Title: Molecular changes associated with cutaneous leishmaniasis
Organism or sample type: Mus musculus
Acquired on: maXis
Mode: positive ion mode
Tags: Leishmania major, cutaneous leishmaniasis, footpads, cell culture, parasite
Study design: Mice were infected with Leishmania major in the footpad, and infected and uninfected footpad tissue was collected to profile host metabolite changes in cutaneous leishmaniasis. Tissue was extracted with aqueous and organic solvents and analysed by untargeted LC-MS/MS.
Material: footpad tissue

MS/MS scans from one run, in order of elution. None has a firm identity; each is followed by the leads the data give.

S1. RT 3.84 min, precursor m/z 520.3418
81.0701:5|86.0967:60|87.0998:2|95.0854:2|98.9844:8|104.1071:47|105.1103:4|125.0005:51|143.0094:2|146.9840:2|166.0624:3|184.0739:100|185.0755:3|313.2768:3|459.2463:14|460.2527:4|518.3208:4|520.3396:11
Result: Ion C26H51NO7P+, likely [M+H]+ of C26H50NO7P; structure open. Likely class: Glycerophospholipids. Confidence 0.98.
Peaks:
m/z 81.0701 C6H9+
m/z 86.0967 C5H12N+
m/z 98.9844 H4O4P+
m/z 104.1071 C5H14NO+
m/z 125.0005 C2H6O4P+
m/z 184.0739 C5H15NO4P+
m/z 520.3396 precursor

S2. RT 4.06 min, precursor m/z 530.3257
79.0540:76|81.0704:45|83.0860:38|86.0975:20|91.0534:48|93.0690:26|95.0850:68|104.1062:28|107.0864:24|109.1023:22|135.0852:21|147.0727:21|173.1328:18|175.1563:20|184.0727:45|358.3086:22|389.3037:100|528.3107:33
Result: Ion formula C27H49NO7P+; adduct and structure open. This scan alone may not settle the call. Confidence 0.95.
Peaks:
m/z 79.0540 C6H7+
m/z 81.0704 C6H9+
m/z 83.0860 C6H11+
m/z 86.0975 C5H12N+
m/z 91.0534 C7H7+
m/z 93.0690 C7H9+
m/z 95.0850 C7H11+
m/z 104.1062 C5H14NO+
m/z 107.0864 C8H11+
m/z 109.1023 C8H13+
m/z 173.1328 C13H17+
m/z 184.0727 C5H15NO4P+
m/z 389.3037 C25H41O3+

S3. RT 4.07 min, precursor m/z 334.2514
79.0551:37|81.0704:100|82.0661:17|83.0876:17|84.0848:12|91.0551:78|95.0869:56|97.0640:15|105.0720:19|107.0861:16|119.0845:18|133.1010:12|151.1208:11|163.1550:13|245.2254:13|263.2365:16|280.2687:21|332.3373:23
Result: Low-mass fragments fit 163.1550 C6H19N4O+, 107.0861 C8H11+, 95.0869 C7H11+, 91.0551 C7H7+, 82.0661 C5H8N+, 81.0704 C6H9+, 79.0551 C6H7+. Tentative formulas, best first: C19H32N3O2+, score 0.18. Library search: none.

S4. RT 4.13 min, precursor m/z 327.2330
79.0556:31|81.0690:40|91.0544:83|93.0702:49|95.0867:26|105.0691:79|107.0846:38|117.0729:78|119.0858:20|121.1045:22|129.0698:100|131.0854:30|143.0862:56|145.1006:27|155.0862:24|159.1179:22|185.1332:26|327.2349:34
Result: Low-mass fragments fit 159.1179 C12H15+, 155.0862 C12H11+, 143.0862 C11H11+, 119.0858 C9H11+, 95.0867 C7H11+, 93.0702 C7H9+, 91.0544 C7H7+, 79.0556 C6H7+. No formula scored well. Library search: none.

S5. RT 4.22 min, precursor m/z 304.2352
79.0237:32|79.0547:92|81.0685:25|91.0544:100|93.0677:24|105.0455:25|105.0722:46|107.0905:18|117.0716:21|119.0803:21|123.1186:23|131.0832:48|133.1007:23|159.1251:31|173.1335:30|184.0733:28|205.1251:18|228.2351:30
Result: Best ion formula, uncertain: C20H31O2+. What was isolated is the M+1 isotope of that ion.

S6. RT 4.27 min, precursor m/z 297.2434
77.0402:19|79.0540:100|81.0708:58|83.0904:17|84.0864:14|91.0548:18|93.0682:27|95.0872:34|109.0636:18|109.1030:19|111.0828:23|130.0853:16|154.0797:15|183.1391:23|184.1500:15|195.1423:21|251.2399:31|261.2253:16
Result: Best ion formula, uncertain: C18H33O3+. Much of the strong signal is not assigned to this ion.

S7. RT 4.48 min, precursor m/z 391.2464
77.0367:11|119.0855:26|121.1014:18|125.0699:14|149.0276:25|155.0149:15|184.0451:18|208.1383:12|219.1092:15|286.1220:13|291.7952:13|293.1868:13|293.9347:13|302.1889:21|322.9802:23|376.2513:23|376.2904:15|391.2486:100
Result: Best ion formula, uncertain: C21H36NaO5+. This ion alone may not settle the call. Much of the strong signal is not assigned to this ion.

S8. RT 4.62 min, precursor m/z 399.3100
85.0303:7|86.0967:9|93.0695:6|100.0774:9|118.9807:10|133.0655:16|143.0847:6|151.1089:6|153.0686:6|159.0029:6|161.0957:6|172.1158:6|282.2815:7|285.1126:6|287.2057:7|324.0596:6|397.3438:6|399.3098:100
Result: Low-mass fragments fit 100.0774 C5H10NO+, 86.0967 C5H12N+. No formula scored well. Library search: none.

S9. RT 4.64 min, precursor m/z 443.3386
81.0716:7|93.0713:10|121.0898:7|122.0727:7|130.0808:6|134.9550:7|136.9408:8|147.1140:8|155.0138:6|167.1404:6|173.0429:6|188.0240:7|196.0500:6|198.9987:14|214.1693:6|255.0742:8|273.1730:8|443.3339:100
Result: Low-mass fragments fit 93.0713 C7H9+. No formula scored well. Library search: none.

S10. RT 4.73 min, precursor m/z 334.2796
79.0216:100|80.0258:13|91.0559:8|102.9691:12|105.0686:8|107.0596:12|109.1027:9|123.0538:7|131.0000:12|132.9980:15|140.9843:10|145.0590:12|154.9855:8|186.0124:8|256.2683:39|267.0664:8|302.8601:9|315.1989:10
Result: Low-mass fragments fit 109.1027 C8H13+. No formula scored well. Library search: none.

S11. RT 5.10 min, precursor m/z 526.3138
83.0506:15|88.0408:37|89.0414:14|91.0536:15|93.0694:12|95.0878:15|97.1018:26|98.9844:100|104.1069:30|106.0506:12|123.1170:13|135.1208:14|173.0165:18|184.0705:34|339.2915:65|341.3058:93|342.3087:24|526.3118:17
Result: A weak lead: LPS 18:0, C24H48NO9P, [M+H]+. Confidence 0.58.
Peaks:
m/z 83.0506 C5H7O+
m/z 88.0408 C3H6NO2+
m/z 91.0536 C7H7+
m/z 93.0694 C7H9+
m/z 97.1018 C7H13+
m/z 98.9844 H4O4P+
m/z 104.1069 C5H14NO+
m/z 106.0506 C3H8NO3+
m/z 123.1170 C9H15+
m/z 339.2915 C21H39O3+
m/z 341.3058 C21H41O3+
m/z 526.3118 precursor

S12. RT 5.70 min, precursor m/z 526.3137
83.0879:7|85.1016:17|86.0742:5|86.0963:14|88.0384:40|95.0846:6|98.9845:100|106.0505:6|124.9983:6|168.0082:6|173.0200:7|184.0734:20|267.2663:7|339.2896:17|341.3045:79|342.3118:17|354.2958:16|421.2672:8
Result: A weak lead: LPS 18:0, C24H48NO9P, [M+H]+. Confidence 0.58.
Peaks:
m/z 85.1016 C6H13+
m/z 86.0963 C5H12N+
m/z 88.0384 C3H6NO2+
m/z 95.0846 C7H11+
m/z 98.9845 H4O4P+
m/z 106.0505 C3H8NO3+
m/z 173.0200 C3H10O6P+
m/z 184.0734 C5H15NO4P+
m/z 267.2663 C18H35O+
m/z 339.2896 C21H39O3+
m/z 341.3045 C21H41O3+

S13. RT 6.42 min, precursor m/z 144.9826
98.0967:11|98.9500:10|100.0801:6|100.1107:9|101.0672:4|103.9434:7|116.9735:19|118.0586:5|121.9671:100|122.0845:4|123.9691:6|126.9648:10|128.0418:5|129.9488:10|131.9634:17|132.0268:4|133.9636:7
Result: Reads as inorganic or metal-containing ion. Confidence 0.80.
